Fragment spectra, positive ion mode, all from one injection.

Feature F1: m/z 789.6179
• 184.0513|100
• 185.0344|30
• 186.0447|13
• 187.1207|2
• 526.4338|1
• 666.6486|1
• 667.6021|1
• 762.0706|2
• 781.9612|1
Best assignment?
Tentative composition C44H87NO8P+. The selected precursor is its M+1 isotope peak. RT = 22.2 min

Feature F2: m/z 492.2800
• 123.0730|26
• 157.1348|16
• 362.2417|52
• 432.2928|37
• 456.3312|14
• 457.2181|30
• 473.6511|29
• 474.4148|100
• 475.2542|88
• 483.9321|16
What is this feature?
Neutral losses: NH3 to 475.2542. RT = 11.3 min

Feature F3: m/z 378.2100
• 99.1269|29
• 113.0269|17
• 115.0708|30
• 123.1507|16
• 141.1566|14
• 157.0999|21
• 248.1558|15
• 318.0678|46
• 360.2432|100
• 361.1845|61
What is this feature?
Tentative composition C17H32NO8+. A better scan would help confirm this. RT = 23.9 min

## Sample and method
Instrument: LTQ Velos ETD
Method: LC-MS/MS lipidomics positive mode
Run type: pooled QC
Study: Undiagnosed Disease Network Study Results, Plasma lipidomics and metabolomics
